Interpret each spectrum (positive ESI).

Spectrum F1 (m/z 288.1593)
83.0523 7
85.0208 5
86.0943 11 C5H12N+
110.0696 34
112.0741 5
116.0701 21 C5H10NO2+
119.0862 6 C9H11+
122.0404 5
130.0647 7 C9H8N+
131.0821 6
138.0632 7
138.1280 7 C9H16N+
139.0821 8
166.1200 6
167.0182 5
171.1089 6
172.1102 24 C12H14N+
174.0681 6
176.9363 7
186.0895 34 C12H12NO+
186.1379 5
187.0968 6
200.1035 17
201.1179 9
214.1508 5
223.1527 10
224.1595 7
242.1095 8
242.1541 100 C16H20NO+
243.1553 11
243.1826 6
244.1068 6
251.1500 7
252.1490 5
267.0945 7
283.0352 7
Call: C17H22NO3+; most likely C17H21NO3 as [M+H]+. No structure assigned. It comes off at 3.6 min.

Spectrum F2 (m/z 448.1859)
118.0625 9
129.0659 5 C5H9N2O2+
130.0644 16 C9H8N+
143.0709 9 C7H11O3+
144.0809 16 C10H10N+
146.0609 27 C9H8NO+
156.0799 6 C11H10N+
157.0822 4
158.0860 4
168.0749 4 C7H10N3O2+
169.0762 6 C11H9N2+
170.0893 5
183.0910 5 C12H11N2+
188.0709 100 C11H10NO2+
189.0709 7
243.1147 7 C19H15+
244.1279 4 C10H18N3O4+
255.1133 6
271.1099 4 C20H15O+
273.1401 12
274.1365 7
307.1475 8 C24H19+
317.1152 12 C21H17O3+
319.1415 18 C20H19N2O2+
374.1874 5 C23H24N3O2+
420.1938 16 C24H26N3O4+
421.1968 4
448.1870 35 C25H26N3O5+ precursor
Call: Best ion formula, uncertain: C25H26N3O5+. A better scan would help confirm this. It comes off at 3.4 min.

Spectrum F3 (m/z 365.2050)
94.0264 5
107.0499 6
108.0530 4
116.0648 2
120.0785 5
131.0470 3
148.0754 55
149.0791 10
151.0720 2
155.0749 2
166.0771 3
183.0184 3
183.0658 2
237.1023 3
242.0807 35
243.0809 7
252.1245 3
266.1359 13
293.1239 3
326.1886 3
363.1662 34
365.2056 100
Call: Best ion formula, uncertain: C17H30N2NaO5+. This ion alone may not settle the call. It comes off at 3.5 min.

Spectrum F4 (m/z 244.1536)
85.0614 9
86.0955 19 C5H12N+
87.1016 8
98.0531 5
105.0711 5
109.1040 6
113.0583 100 C6H9O2+
114.0609 7
120.0770 20
130.0871 8 C6H12NO2+
131.1177 4
135.0544 7
149.1117 7
154.0720 14
198.1195 12
198.1464 22 C11H20NO2+
198.1745 5
199.0296 6
217.1394 6
223.1267 7
226.1626 5
230.1111 8
Call: Best ion formula, uncertain: C12H22NO4+. It comes off at 3.4 min.

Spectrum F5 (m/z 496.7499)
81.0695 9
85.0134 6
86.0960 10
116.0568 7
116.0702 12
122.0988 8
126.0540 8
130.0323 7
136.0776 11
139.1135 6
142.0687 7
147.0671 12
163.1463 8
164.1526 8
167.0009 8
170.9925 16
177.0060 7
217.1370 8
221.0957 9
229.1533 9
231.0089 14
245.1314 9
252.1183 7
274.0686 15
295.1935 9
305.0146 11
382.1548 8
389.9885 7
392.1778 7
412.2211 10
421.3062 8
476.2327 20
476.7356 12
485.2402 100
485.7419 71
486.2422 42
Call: By mass alone: 116.0702 C5H10NO2+, 86.0960 C5H12N+. No formula scored well. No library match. It comes off at 3.6 min.

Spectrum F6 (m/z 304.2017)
97.0613 3
143.0688 2
152.0822 3
162.1015 9 C9H12N3+
163.1224 2 C10H15N2+
164.0372 3
166.0770 3
168.0504 5
174.0970 3
176.0831 3
178.0964 4 C9H12N3O+
188.0676 2
190.0950 12 C10H12N3O+
191.0743 6
191.1066 3 C12H15O2+
192.1259 3
218.0921 10 C11H12N3O2+
219.0968 20
220.1467 3
245.0864 2
248.1386 53 C13H18N3O2+
249.1441 6
250.1478 2
275.1595 8
284.1650 3
304.2021 100 C17H26N3O2+ precursor
Call: C17H26N3O2+; most likely C17H25N3O2 as [M+H]+. No structure assigned. A better scan would help confirm this. It comes off at 3.5 min.

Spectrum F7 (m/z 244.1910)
79.0524 6 C6H7+
86.1004 7
91.0522 4 C7H7+
98.0566 13
100.1163 6
102.0906 8 C5H12NO+
113.0578 4 C6H9O2+
118.0589 5
118.0860 100 C5H12NO2+
119.0887 5
120.0777 24
121.0839 5
127.1135 10
129.0522 5
129.0683 8 C10H9+
132.0882 8
153.0649 5
154.0693 6
159.0926 5
181.0975 5
196.1005 5
197.1326 4
202.1580 5
224.1255 15
226.1783 7 C13H24NO2+
228.0696 6
228.1185 7
244.1912 4 C13H26NO3+ precursor
Call: C13H26NO3+; most likely C13H25NO3 as [M+H]+. No structure assigned. Likely class: Carboxylic acids and derivatives. It comes off at 3.5 min.
Ranked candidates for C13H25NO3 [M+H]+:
Val-C8:0, CCCCCCCC(=O)NC(C(=O)O)C(C)C: 0.16
other: 0.84

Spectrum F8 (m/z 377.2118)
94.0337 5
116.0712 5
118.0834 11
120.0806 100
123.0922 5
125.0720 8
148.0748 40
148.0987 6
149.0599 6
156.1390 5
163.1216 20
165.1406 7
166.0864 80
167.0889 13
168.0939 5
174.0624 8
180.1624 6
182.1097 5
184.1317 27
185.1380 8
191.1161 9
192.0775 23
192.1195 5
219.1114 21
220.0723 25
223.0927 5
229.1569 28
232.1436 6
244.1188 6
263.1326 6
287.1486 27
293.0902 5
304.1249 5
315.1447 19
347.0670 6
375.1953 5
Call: By mass alone: 120.0806 C8H10N+, 116.0712 C5H10NO2+. Often a marker: 120.0806 (phenylalanine immonium); isomers are possible. No formula scored well. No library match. It comes off at 3.6 min.

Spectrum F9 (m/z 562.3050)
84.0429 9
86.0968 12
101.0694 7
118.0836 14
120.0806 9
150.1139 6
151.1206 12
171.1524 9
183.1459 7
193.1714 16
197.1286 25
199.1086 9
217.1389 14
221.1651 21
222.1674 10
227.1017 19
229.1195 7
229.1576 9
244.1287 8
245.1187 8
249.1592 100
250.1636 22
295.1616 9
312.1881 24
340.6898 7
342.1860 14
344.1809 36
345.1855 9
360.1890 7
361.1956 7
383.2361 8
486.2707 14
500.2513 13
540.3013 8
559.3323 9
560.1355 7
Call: By mass alone: 120.0806 C8H10N+, 101.0694 C4H9N2O+, 86.0968 C5H12N+. No formula scored well. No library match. It comes off at 3.5 min.

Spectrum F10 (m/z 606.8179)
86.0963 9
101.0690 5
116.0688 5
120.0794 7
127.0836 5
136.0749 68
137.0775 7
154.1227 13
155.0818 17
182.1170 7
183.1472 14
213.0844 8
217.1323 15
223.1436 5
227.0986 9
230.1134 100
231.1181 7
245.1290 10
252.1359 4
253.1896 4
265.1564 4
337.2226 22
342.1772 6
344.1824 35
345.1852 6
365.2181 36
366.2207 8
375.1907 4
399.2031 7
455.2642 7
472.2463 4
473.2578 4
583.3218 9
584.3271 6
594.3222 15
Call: By mass alone: 116.0688 C5H10NO2+, 101.0690 C4H9N2O+, 86.0963 C5H12N+. No formula scored well. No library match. It comes off at 3.4 min.

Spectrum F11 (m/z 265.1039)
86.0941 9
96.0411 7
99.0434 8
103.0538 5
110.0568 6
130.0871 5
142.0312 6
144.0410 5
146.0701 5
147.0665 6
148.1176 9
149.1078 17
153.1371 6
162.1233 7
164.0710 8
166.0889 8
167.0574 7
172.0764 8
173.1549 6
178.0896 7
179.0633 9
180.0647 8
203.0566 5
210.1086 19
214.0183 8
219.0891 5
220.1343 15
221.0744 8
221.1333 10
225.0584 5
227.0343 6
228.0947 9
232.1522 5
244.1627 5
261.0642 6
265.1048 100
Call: Best ion formula, uncertain: C12H18NaO5+. This ion alone may not settle the call. It comes off at 3.4 min.

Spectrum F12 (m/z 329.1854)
94.0259 4
148.0742 93 C9H10NO+
149.0807 4
208.0968 78 C11H14NO3+
209.1012 6
329.1853 100 C19H25N2O3+ precursor
Call: Best ion formula, uncertain: C19H25N2O3+. It comes off at 3.5 min.

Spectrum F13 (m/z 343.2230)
86.0944 51 C5H12N+
110.0704 5
116.0683 13 C5H10NO2+
118.0851 100 C5H12NO2+
119.0904 11
126.0504 5
128.0829 4
130.0870 4 C6H12NO2+
132.1001 48 C6H14NO2+
140.0680 5
155.1195 5
179.1376 5 C7H19N2O3+
184.1281 20
187.0912 4
195.1617 5
198.1478 69 C11H20NO2+
199.1507 6
202.0852 5
203.0621 4
205.9662 4
212.1410 9 C15H18N+
229.1523 13 C11H21N2O3+
237.1014 8
240.0784 6
240.1079 12
244.1400 4
268.0756 5
280.1081 5
325.2095 4 C17H29N2O4+
331.2011 5
335.1555 13
336.1834 9
Call: Best ion formula, uncertain: C17H31N2O5+. Likely class: Carboxylic acids and derivatives. It comes off at 3.5 min.

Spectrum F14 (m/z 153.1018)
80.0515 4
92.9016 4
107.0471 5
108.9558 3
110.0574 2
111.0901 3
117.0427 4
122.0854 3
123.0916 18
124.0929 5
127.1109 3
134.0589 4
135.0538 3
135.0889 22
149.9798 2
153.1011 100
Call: Ion formula C8H13N2O+; adduct and structure open. A better scan would help confirm this. It comes off at 3.6 min.

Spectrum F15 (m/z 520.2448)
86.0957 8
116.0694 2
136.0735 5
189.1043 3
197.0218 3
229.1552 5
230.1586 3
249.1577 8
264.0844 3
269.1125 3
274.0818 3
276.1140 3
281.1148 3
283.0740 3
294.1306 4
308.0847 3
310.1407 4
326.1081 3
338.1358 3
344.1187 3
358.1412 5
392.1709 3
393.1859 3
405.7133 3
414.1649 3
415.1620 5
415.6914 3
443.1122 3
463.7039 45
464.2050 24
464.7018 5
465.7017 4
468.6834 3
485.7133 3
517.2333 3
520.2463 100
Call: By mass alone: 116.0694 C5H10NO2+, 86.0957 C5H12N+. Often a marker: 86.0957 (leucine or isoleucine immonium); isomers are possible. No formula scored well. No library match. It comes off at 3.7 min.

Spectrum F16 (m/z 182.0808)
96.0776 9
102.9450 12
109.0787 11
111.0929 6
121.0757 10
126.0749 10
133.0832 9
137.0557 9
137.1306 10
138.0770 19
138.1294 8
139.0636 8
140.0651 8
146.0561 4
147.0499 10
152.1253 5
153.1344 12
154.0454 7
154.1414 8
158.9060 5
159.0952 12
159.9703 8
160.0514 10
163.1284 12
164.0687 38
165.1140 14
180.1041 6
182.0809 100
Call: Best ion formula, uncertain: C9H12NO3+. It comes off at 3.5 min.

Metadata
Source: Hafnia alvei
MS platform: maXis 4G
Sample: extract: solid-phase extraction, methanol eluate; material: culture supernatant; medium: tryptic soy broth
Data set: AMG Bloom Attack
Tags: bacteria, cultures, bloom
